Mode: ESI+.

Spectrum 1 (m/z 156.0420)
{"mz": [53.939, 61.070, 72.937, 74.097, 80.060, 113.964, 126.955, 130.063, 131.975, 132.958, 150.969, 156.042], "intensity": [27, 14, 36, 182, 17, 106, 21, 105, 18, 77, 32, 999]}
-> Reads as inorganic or metal-containing ion. A better scan would help confirm this. RT = 3 s

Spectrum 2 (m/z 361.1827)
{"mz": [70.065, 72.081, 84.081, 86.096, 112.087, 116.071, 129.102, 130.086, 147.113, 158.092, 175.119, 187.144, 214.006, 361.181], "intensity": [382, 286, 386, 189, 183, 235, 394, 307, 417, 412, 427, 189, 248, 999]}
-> Low-mass fragments fit 158.092 C6H12N3O2+, 147.113 C6H15N2O2+, 130.086 C6H12NO2+, 84.081 C5H10N+, 70.065 C4H8N+. Commonly read as 84.081 (lysine or pipecolate immonium), 70.065 (proline immonium), though other structures fit. Candidate ion formulas, none certain: C13H25N6O6+ (score 0.24, explains 90%). RT = 15 s

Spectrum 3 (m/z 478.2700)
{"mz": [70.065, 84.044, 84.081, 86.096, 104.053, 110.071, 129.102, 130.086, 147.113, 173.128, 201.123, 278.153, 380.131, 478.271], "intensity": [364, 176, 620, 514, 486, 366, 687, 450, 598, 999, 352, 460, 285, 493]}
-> Ion C20H40N5O6S+, likely [M+H]+ of C20H39N5O6S; structure open. Class: Polypeptides. RT = 20 s.
Structure candidates for C20H39N5O6S [M+H]+, most likely first: 0.06 CCC(C)C(NC(=O)C(N)CO)C(=O)NC(CCSC)C(=O)NC(CCCCN)C(=O)O (in silico); 0.04 CSCCC(NC(=O)C(CC(C)C)NC(=O)C(N)CO)C(=O)NC(CCCCN)C(=O)O (in silico); 0.90 none of these

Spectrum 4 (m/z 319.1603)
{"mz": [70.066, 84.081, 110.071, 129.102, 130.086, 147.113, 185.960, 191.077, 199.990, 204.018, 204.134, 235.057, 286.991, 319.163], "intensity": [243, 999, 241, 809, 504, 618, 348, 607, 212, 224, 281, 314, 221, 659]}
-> Tentative composition C12H23N4O6+. RT = 13 s.
Structure candidates for C12H22N4O6 [M+H]+, most likely first: 0.21 glycylaspartyllysine, NCCCCC(NC(=O)C(CC(=O)O)NC(=O)CN)C(=O)O; 0.10 aspartylglycyllysine, NCCCCC(NC(=O)CNC(=O)C(N)CC(=O)O)C(=O)O; 0.04 Lys-Gly-Asp, NCCCCC(N)C(=O)NCC(=O)NC(CC(=O)O)C(=O)O; 0.65 none of these

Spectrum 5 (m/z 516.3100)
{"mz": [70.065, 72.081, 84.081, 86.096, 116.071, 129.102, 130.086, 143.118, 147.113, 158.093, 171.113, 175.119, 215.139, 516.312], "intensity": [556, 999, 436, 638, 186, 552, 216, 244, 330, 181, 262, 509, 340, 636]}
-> Low-mass fragments fit 147.113 C6H15N2O2+, 86.096 C5H12N+, 84.081 C5H10N+, 72.081 C4H10N+, 70.065 C4H8N+. Commonly read as 86.096 (leucine or isoleucine immonium), 84.081 (lysine or pipecolate immonium), 70.065 (proline immonium), though other structures fit. RT = 19 s

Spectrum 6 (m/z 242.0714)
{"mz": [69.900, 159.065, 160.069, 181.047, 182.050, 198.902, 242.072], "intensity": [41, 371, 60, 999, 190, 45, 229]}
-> [M+Na]+ of C9H14O6, probably triacetin, CC(=O)OCC(COC(C)=O)OC(C)=O. What was isolated is the M+1 isotope of that ion. RT = 4 s

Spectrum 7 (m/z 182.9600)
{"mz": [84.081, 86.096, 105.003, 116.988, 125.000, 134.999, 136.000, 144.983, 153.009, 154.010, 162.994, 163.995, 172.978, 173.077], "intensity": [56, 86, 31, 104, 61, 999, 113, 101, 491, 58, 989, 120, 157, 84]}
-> Reads as calcium adduct ion (CaC6H2NO2Na+). RT = 12 s

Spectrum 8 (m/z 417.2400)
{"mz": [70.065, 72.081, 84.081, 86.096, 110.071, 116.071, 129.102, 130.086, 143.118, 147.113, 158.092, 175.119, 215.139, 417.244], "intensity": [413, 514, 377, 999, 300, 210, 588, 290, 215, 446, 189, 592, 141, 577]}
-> Low-mass fragments fit 147.113 C6H15N2O2+, 86.096 C5H12N+, 84.081 C5H10N+, 72.081 C4H10N+, 70.065 C4H8N+. Commonly read as 86.096 (leucine or isoleucine immonium), 84.081 (lysine or pipecolate immonium), 70.065 (proline immonium), though other structures fit. RT = 18 s

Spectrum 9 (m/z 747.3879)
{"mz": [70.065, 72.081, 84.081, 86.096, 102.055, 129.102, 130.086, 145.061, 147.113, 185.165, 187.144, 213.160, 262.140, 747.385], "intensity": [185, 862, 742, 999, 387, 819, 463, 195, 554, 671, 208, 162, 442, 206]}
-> Tentatively CC(C)CC(NC(=O)C(N)C(C)C)C(=O)NC(CO)C(=O)NCC(=O)NC(CCC(=O)O)C(=O)NC(CC(=O)O)C(=O)NC(CCCCN)C(=O)O or a related isomer (C31H54N8O13, [M+H]+). RT = 19 s.
Structure candidates for C31H54N8O13 [M+H]+, most likely first: 0.33 CC(C)CC(NC(=O)C(N)C(C)C)C(=O)NC(CO)C(=O)NCC(=O)NC(CCC(=O)O)C(=O)NC(CC(=O)O)C(=O)NC(CCCCN)C(=O)O; 0.67 none of these

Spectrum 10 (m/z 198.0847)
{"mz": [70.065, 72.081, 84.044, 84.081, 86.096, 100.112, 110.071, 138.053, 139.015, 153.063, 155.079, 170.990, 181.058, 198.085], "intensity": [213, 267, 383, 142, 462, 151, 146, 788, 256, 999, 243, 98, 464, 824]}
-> Neutral losses: NH3 to 181.058, HNCO to 155.079, CH3NO to 153.063. Candidate ion formulas, none certain: C6H13N3NaO3+ (score 0.85, explains 73%). Top candidate: [M+Na]+ of C6H13N3O3. Assuming C6H13N3NaO3+: assigned ions: 181.058 C6H10N2NaO3+, 153.063 C5H10N2NaO2+, 138.053 C5H9NNaO2+. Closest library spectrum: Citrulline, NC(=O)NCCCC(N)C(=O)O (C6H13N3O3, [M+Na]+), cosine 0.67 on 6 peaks; too weak to name it. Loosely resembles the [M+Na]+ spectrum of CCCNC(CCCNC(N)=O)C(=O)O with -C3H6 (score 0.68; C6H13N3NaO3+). RT = 17 s

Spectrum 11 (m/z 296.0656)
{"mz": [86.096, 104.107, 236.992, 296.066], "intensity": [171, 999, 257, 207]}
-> Neutral losses: C3H9N to 236.992. Fragments: 236.992 C5H11KO6P+, 104.107 C5H14NO+, 86.096 C5H12N+. [M+K]+ of C8H20NO6P, probably Glycero-3-phosphocholine, C[N+](C)(C)CCOP(=O)([O-])OCC(O)CO. Class: Glycerophospholipids. RT = 15 s.
Structure candidates for C8H20NO6P [M+K]+, most likely first: 0.87 Glycero-3-phosphocholine, C[N+](C)(C)CCOP(=O)([O-])OCC(O)CO; 0.13 none of these

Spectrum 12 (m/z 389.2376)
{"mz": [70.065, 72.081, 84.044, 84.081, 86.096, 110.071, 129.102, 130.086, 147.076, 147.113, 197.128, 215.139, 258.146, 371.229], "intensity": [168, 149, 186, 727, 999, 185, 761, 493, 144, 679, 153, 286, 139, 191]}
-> Fragment formulas: 147.113 C6H15N2O2+, 86.096 C5H12N+, 84.081 C5H10N+. Tentatively glutamylleucyllysine, CC(C)CC(NC(=O)C(N)CCC(=O)O)C(=O)NC(CCCCN)C(=O)O or a related isomer (C17H32N4O6, [M+H]+). RT = 18 s.
Structure candidates for C17H32N4O6 [M+H]+, most likely first: 0.21 glutamylleucyllysine, CC(C)CC(NC(=O)C(N)CCC(=O)O)C(=O)NC(CCCCN)C(=O)O; 0.09 leucylglutamyllysine, CC(C)CC(N)C(=O)NC(CCC(=O)O)C(=O)NC(CCCCN)C(=O)O; 0.06 glutamylisoleucyllysine, CCC(C)C(NC(=O)C(N)CCC(=O)O)C(=O)NC(CCCCN)C(=O)O; 0.04 IEK, CCC(C)C(N)C(=O)NC(CCC(=O)O)C(=O)NC(CCCCN)C(=O)O; 0.60 none of these

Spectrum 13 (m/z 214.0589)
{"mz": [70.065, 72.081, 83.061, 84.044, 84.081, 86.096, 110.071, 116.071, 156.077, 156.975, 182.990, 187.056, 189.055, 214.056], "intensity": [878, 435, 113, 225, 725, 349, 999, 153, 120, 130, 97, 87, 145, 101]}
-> Tentatively Citrulline, NC(=O)NCCCC(N)C(=O)O (C6H13N3O3, [M+K]+). RT = 16 s.
Structure candidates for C6H13N3O3 [M+K]+, most likely first: 0.64 Citrulline, NC(=O)NCCCC(N)C(=O)O; 0.36 none of these

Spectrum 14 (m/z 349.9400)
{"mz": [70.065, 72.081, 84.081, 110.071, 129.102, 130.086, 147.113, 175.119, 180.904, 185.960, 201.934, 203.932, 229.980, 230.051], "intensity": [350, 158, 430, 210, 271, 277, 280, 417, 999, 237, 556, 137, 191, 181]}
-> Low-mass fragments fit 147.113 C6H15N2O2+, 130.086 C6H12NO2+, 110.071 C5H8N3+, 84.081 C5H10N+, 70.065 C4H8N+. Commonly read as 110.071 (histidine immonium), 84.081 (lysine or pipecolate immonium), 70.065 (proline immonium), though other structures fit. RT = 15 s

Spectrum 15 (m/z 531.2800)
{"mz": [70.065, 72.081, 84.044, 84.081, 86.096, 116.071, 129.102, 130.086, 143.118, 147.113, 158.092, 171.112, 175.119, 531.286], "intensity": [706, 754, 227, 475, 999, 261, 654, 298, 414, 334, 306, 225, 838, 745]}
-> Low-mass fragments fit 143.118 C7H15N2O+, 86.096 C5H12N+, 84.081 C5H10N+, 72.081 C4H10N+, 70.065 C4H8N+. Commonly read as 86.096 (leucine or isoleucine immonium), 84.081 (lysine or pipecolate immonium), 70.065 (proline immonium), though other structures fit. RT = 19 s

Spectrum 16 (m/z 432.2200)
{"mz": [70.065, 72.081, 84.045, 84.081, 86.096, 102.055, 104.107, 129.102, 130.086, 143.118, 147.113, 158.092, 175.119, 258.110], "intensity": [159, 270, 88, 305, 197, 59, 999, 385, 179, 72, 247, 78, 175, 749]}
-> Low-mass fragments fit 147.113 C6H15N2O2+, 104.107 C5H14NO+, 86.096 C5H12N+, 84.081 C5H10N+, 72.081 C4H10N+. Commonly read as 104.107 (choline), 84.081 (lysine or pipecolate immonium), though other structures fit. RT = 14 s

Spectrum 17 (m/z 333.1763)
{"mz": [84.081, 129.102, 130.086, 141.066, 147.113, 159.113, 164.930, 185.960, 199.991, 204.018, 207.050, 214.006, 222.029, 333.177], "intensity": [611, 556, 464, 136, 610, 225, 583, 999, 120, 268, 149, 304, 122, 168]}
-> Peaks explained: 147.113 C6H15N2O2+, 84.081 C5H10N+. Tentative composition C13H25N4O6+. RT = 13 s.
Structure candidates for C13H24N4O6 [M+H]+, most likely first: 0.09 Gly-Glu-Lys, NCCCCC(NC(=O)C(CCC(=O)O)NC(=O)CN)C(=O)O; 0.05 Glu-Gly-Lys, NCCCCC(NC(=O)CNC(=O)C(N)CCC(=O)O)C(=O)O; 0.04 NCCCCC(NC(=O)CNC(=O)CCC(N)C(=O)O)C(=O)O (in silico); 0.82 none of these

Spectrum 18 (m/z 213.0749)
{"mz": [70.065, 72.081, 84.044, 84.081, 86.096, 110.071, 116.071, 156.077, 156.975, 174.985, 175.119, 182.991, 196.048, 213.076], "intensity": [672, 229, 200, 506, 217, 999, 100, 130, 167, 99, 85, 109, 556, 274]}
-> Neutral losses: NH3 to 196.048. Tentatively Arginine, NC(N)=NCCCC(N)C(=O)O or a related isomer (C6H14N4O2, [M+K]+). Class: Carboxylic acids and derivatives. RT = 14 s.
Structure candidates for C6H14N4O2 [M+K]+, most likely first: 0.32 Arginine, NC(N)=NCCCC(N)C(=O)O; 0.68 none of these

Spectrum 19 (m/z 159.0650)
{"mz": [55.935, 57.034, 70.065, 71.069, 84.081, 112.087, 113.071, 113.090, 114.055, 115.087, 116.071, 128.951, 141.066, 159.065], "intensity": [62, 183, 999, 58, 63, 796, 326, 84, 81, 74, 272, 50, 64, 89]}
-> Low-mass fragments fit 114.055 C5H8NO2+, 113.071 C5H9N2O+, 57.034 C3H5O+. RT = 12 s

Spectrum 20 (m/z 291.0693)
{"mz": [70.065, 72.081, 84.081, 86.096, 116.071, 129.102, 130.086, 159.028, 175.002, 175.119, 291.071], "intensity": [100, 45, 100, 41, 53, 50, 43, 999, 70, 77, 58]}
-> Neutral losses: C5H8O4 to 159.028. Main product ions: 159.028 C5H4N4NaO+, 70.065 C4H8N+. Tentatively Inosine, O=c1nc[nH]c2c1ncn2C1OC(CO)C(O)C1O (C10H12N4O5, [M+Na]+). RT = 18 s.
Structure candidates for C10H12N4O5 [M+Na]+, most likely first: 0.64 Inosine, O=c1nc[nH]c2c1ncn2C1OC(CO)C(O)C1O; 0.04 2-(hydroxymethyl)-5-(7H-purin-6-yloxy)oxolane-3,4-diol, OCC1OC(Oc2ncnc3nc[nH]c23)C(O)C1O; 0.32 none of these

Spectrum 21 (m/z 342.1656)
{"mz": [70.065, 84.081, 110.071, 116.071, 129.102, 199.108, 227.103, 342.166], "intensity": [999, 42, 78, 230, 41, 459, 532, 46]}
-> [M+H]+ of C15H23N3O6; probably Pro-Glu-Pro, O=C(O)CCC(NC(=O)C1CCCN1)C(=O)N1CCCC1C(=O)O or a near isomer. Class: Polypeptides. RT = 18 s.
Structure candidates for C15H23N3O6 [M+H]+, most likely first: 0.73 Pro-Glu-Pro, O=C(O)CCC(NC(=O)C1CCCN1)C(=O)N1CCCC1C(=O)O; 0.27 none of these

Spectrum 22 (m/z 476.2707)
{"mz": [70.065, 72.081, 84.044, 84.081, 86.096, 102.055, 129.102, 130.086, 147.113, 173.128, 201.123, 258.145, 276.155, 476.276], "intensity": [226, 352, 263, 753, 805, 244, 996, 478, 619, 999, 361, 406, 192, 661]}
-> Low-mass fragments fit 173.128 C8H17N2O2+, 147.113 C6H15N2O2+, 130.086 C6H12NO2+, 86.096 C5H12N+, 84.081 C5H10N+. Commonly read as 86.096 (leucine or isoleucine immonium), 84.081 (lysine or pipecolate immonium), though other structures fit. Candidate ion formulas, none certain: C20H38N5O8+ (score 0.19, explains 100%). RT = 18 s

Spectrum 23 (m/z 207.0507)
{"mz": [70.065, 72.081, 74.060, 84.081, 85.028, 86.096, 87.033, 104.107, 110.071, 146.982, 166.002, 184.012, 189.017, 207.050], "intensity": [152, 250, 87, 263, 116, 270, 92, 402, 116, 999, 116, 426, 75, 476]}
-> Low-mass fragments fit 110.071 C5H8N3+, 85.028 C4H5O2+. RT = 14 s

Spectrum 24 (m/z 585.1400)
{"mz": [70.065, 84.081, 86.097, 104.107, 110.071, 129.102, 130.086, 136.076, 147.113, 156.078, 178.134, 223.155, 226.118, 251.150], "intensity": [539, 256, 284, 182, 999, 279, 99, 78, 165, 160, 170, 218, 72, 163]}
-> Low-mass fragments fit 110.071 C5H8N3+, 104.107 C5H14NO+, 86.097 C5H12N+, 84.081 C5H10N+, 70.065 C4H8N+. Commonly read as 110.071 (histidine immonium), 104.107 (choline), 86.097 (leucine or isoleucine immonium), though other structures fit. RT = 17 s

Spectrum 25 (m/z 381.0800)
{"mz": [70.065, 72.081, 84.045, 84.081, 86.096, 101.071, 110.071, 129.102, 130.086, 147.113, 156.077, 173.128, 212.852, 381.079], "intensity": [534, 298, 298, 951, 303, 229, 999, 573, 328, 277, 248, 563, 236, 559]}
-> Reads as inorganic or metal-containing ion. A better scan would help confirm this. RT = 15 s

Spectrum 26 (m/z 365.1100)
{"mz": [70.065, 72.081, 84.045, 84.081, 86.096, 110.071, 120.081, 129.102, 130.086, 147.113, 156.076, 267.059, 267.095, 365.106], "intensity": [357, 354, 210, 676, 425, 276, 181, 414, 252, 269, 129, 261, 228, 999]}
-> Low-mass fragments fit 86.096 C5H12N+, 84.081 C5H10N+, 72.081 C4H10N+, 70.065 C4H8N+. Commonly read as 86.096 (leucine or isoleucine immonium), 84.081 (lysine or pipecolate immonium), 70.065 (proline immonium), though other structures fit. Candidate ion formulas, none certain: C18H16F3N2O3+ (score 0.57, explains 94%). Top candidate: [M+H]+ of C18H15F3N2O3. RT = 17 s

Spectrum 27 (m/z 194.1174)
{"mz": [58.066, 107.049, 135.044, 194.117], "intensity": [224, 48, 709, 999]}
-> Neutral losses: C3H9N to 135.044. Tentatively (4-carboxyphenyl)methyl-trimethylazanium, C[N+](C)(C)Cc1ccc(C(=O)O)cc1 (C11H16NO2, [M]+). RT = 2 s.
Structure candidates for C11H16NO2 [M]+, most likely first: 0.58 (4-carboxyphenyl)methyl-trimethylazanium, C[N+](C)(C)Cc1ccc(C(=O)O)cc1; 0.06 (3-carboxyphenyl)methyl-trimethylazanium, C[N+](C)(C)Cc1cccc(C(=O)O)c1; 0.36 none of these

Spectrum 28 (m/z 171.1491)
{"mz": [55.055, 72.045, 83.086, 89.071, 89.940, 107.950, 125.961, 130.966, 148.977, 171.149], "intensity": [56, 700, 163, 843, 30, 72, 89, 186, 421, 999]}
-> Tentatively 3-Cyclohexyl-1,1-dimethylurea, CN(C)C(=O)NC1CCCCC1 or a related isomer (C9H18N2O, [M+H]+). RT = 3 s.
Structure candidates for C9H18N2O [M+H]+, most likely first: 0.35 3-Cyclohexyl-1,1-dimethylurea, CN(C)C(=O)NC1CCCCC1; 0.65 none of these

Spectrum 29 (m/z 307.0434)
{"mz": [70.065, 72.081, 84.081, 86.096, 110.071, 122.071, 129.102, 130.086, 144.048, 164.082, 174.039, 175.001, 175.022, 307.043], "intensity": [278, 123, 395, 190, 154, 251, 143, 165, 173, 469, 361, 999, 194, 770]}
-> Neutral losses: C5H8O4 to 175.001. Tentatively Inosine, O=c1nc[nH]c2c1ncn2C1OC(CO)C(O)C1O (C10H12N4O5, [M+K]+). RT = 17 s

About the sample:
Sample origin: Mus musculus
Acquired on: Q Exactive
Extract: methanol-water (1:1)
Material: caecum
Method: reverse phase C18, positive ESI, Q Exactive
Title: ABX 3D Mouse Plates 1-16
Accession: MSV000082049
